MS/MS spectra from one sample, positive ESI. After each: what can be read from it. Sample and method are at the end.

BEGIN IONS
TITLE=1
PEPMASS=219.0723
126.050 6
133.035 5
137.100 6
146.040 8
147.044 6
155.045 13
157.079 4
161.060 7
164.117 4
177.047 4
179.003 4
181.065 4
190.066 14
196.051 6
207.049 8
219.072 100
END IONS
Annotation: Ion formula probably C9H12N2NaO3+. This ion alone may not settle the call. tR 148 s.

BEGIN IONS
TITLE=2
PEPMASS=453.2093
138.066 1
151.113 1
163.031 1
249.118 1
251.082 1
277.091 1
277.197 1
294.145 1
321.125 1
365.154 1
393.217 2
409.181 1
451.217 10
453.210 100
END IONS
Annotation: The ion is C18H38KO10+. This ion alone may not settle the call. tR 151 s.

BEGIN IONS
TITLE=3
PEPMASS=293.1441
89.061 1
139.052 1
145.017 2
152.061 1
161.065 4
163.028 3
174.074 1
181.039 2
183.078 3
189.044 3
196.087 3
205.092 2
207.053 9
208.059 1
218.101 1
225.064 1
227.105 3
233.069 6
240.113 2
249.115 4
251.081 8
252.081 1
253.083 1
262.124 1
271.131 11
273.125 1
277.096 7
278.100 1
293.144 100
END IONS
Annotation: Likely calcium adduct ion: CaC15H25O3+. Estimated probability 0.55. tR 168 s.

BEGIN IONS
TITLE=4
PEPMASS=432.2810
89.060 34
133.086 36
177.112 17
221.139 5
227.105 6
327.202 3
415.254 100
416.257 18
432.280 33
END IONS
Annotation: Likely Nonaethylene glycol, OCCOCCOCCOCCOCCOCCOCCOCCOCCO (C18H38O10, [M+NH4]+). Estimated probability 0.87. tR 150 s.
Peak assignments: 89.060 C4H9O2+ | 133.086 C6H13O3+ | 177.112 C8H17O4+ | 227.105 C15H15O2+ | 415.254 C18H39O10+ (loss of NH3) | 432.280 C18H42NO10+ (precursor)
Candidates for C18H38O10 [M+NH4]+, with the chance of each: Nonaethylene glycol, OCCOCCOCCOCCOCCOCCOCCOCCOCCO 0.87 | none of these 0.13

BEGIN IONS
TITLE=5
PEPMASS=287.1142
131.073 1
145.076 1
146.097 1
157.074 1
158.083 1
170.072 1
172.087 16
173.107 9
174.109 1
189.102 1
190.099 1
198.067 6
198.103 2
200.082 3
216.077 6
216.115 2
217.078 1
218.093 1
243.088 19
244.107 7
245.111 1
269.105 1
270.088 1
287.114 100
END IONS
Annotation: Likely 10-(2-hydroxyethyl)-7,8-dimethylbenzo[g]pteridine-2,4-dione, Cc1cc2nc3c(=O)[nH]c(=O)nc-3n(CCO)c2cc1C (C14H14N4O3, [M+H]+). Estimated probability 0.77. tR 154 s.
Peak assignments: 145.076 C9H9N2+ | 146.097 C10H12N+ | 172.087 C10H10N3+ | 173.107 C11H13N2+ | 189.102 C11H13N2O+ (loss of C3H2N2O2) | 198.103 C12H12N3+ (loss of C2H3NO3) | 200.082 C11H10N3O+ (loss of C3H5NO2) | 216.077 C11H10N3O2+ (loss of C3H5NO) | 243.088 C12H11N4O2+ (loss of C2H4O) | 244.107 C13H14N3O2+ (loss of HNCO) | 270.088 C14H12N3O3+ (loss of NH3) | 287.114 C14H15N4O3+ (precursor)
Candidates for C14H14N4O3 [M+H]+, with the chance of each: 10-(2-hydroxyethyl)-7,8-dimethylbenzo[g]pteridine-2,4-dione, Cc1cc2nc3c(=O)[nH]c(=O)nc-3n(CCO)c2cc1C 0.77 | none of these 0.23

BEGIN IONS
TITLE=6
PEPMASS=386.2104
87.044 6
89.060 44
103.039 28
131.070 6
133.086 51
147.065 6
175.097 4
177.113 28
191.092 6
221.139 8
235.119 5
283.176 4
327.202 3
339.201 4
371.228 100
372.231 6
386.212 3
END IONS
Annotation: Likely magnesium adduct ion: MgC13H34N2O9+. Estimated probability 0.74. tR 145 s.

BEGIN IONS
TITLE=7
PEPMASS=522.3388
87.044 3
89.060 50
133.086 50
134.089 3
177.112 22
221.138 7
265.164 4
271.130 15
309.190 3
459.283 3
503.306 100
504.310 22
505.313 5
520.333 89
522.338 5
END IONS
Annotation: Low-mass fragments fit 133.086 C6H13O3+, 89.060 C4H9O2+. Possible markers: 133.086 (polyethylene glycol unit), 89.060 (polyethylene glycol unit). Formula: undetermined. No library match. tR 163 s.

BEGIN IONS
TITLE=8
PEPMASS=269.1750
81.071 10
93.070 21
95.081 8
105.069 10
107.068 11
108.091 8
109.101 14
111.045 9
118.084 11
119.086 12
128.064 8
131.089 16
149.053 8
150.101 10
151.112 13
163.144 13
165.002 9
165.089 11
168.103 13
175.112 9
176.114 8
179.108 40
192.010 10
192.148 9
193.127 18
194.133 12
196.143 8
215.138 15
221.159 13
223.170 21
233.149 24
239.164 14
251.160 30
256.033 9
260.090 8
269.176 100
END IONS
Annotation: Mass differences fit CH2O to 239.164, CH2O2 to 223.170. Low-mass fragments fit 151.112 C10H15O+, 150.101 C8H12N3+, 119.086 C9H11+, 109.101 C8H13+, 105.069 C8H9+, 93.070 C7H9+. Formula: undetermined. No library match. tR 140 s.

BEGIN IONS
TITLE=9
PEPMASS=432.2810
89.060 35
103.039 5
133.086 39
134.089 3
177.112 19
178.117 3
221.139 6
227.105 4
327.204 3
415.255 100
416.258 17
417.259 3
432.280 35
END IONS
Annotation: Likely Nonaethylene glycol, OCCOCCOCCOCCOCCOCCOCCOCCOCCO (C18H38O10, [M+NH4]+). Estimated probability 0.87. tR 153 s.
Peak assignments: 89.060 C4H9O2+ | 103.039 C4H7O3+ | 133.086 C6H13O3+ | 177.112 C8H17O4+ | 221.139 C10H21O5+ | 415.255 C18H39O10+ (loss of NH3) | 432.280 C18H42NO10+ (precursor)
Candidates for C18H38O10 [M+NH4]+, with the chance of each: Nonaethylene glycol, OCCOCCOCCOCCOCCOCCOCCOCCOCCO 0.87 | none of these 0.13

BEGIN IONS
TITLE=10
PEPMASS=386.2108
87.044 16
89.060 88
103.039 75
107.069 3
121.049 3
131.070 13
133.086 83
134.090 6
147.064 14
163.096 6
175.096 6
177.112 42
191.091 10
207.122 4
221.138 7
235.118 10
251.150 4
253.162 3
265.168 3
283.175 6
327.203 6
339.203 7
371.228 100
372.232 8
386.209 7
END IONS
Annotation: Likely magnesium adduct ion: MgC13H34N2O9+. Estimated probability 0.74. tR 146 s.

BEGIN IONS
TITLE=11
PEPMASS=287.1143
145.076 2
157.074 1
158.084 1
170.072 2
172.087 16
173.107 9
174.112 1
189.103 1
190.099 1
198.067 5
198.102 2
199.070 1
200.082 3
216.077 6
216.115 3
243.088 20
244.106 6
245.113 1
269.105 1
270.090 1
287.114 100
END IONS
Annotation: Likely 10-(2-hydroxyethyl)-7,8-dimethylbenzo[g]pteridine-2,4-dione, Cc1cc2nc3c(=O)[nH]c(=O)nc-3n(CCO)c2cc1C (C14H14N4O3, [M+H]+). Estimated probability 0.77. tR 153 s.
Peak assignments: 145.076 C9H9N2+ | 170.072 C10H8N3+ | 172.087 C10H10N3+ | 173.107 C11H13N2+ | 189.103 C11H13N2O+ (loss of C3H2N2O2) | 198.102 C12H12N3+ (loss of C2H3NO3) | 200.082 C11H10N3O+ (loss of C3H5NO2) | 216.077 C11H10N3O2+ (loss of C3H5NO) | 243.088 C12H11N4O2+ (loss of C2H4O) | 244.106 C13H14N3O2+ (loss of HNCO) | 287.114 C14H15N4O3+ (precursor)
Candidates for C14H14N4O3 [M+H]+, with the chance of each: 10-(2-hydroxyethyl)-7,8-dimethylbenzo[g]pteridine-2,4-dione, Cc1cc2nc3c(=O)[nH]c(=O)nc-3n(CCO)c2cc1C 0.77 | none of these 0.23

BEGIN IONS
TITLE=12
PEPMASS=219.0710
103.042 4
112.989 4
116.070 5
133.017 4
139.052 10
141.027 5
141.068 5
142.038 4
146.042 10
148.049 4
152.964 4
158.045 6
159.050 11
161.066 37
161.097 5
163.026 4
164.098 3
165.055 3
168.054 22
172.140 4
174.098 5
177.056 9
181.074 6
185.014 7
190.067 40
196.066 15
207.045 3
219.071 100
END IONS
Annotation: Mass differences fit C2H4O2 to 159.050. Formula: undetermined. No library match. tR 148 s.

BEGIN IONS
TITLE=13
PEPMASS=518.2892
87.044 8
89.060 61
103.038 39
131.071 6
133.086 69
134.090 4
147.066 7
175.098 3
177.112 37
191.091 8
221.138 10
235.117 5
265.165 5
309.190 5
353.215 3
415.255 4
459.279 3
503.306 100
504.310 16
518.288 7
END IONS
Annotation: Low-mass fragments fit 131.071 C6H11O3+, 103.038 C4H7O3+, 89.060 C4H9O2+, 87.044 C4H7O2+. Possible markers: 89.060 (polyethylene glycol unit). Formula: undetermined. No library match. tR 165 s.

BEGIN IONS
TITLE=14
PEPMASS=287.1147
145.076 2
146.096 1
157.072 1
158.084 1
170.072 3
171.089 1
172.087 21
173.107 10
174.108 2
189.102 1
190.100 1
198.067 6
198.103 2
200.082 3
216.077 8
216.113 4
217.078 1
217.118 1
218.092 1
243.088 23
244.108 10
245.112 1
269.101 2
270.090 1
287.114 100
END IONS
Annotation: Likely 10-(2-hydroxyethyl)-7,8-dimethylbenzo[g]pteridine-2,4-dione, Cc1cc2nc3c(=O)[nH]c(=O)nc-3n(CCO)c2cc1C (C14H14N4O3, [M+H]+). Estimated probability 0.77. tR 153 s.
Peak assignments: 145.076 C9H9N2+ | 146.096 C10H12N+ | 157.072 C5H9N4O2+ | 170.072 C10H8N3+ | 172.087 C10H10N3+ | 173.107 C11H13N2+ | 189.102 C11H13N2O+ (loss of C3H2N2O2) | 198.103 C12H12N3+ (loss of C2H3NO3) | 200.082 C11H10N3O+ (loss of C3H5NO2) | 216.077 C11H10N3O2+ (loss of C3H5NO) | 216.113 C12H14N3O+ (loss of C2HNO2) | 243.088 C12H11N4O2+ (loss of C2H4O) | 244.108 C13H14N3O2+ (loss of HNCO) | 287.114 C14H15N4O3+ (precursor)
Candidates for C14H14N4O3 [M+H]+, with the chance of each: 10-(2-hydroxyethyl)-7,8-dimethylbenzo[g]pteridine-2,4-dione, Cc1cc2nc3c(=O)[nH]c(=O)nc-3n(CCO)c2cc1C 0.77 | none of these 0.23

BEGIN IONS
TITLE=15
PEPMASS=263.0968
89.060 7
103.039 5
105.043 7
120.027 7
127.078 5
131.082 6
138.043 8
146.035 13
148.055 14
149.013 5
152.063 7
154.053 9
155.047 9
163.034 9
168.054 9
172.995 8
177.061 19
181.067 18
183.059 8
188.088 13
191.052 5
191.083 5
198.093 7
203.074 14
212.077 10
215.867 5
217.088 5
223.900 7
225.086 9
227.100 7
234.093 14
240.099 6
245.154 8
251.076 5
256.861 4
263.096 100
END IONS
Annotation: Mass differences fit C2H4O2 to 203.074. Low-mass fragments fit 89.060 C4H9O2+. Possible markers: 89.060 (polyethylene glycol unit). Formula: undetermined. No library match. tR 162 s.

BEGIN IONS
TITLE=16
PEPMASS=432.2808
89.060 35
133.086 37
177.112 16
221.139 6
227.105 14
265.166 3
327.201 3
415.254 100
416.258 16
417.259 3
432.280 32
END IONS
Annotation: Likely Nonaethylene glycol, OCCOCCOCCOCCOCCOCCOCCOCCOCCO (C18H38O10, [M+NH4]+). Estimated probability 0.87. tR 152 s.
Peak assignments: 89.060 C4H9O2+ | 133.086 C6H13O3+ | 177.112 C8H17O4+ | 227.105 C15H15O2+ | 415.254 C18H39O10+ (loss of NH3) | 432.280 C18H42NO10+ (precursor)
Candidates for C18H38O10 [M+NH4]+, with the chance of each: Nonaethylene glycol, OCCOCCOCCOCCOCCOCCOCCOCCOCCO 0.87 | none of these 0.13

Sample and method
Species: Homo sapiens
Acquired on: maXis impact HD
Sample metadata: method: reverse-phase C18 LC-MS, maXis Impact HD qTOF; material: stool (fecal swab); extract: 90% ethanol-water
Data set: American Gut Phase 1 - Metabolomics
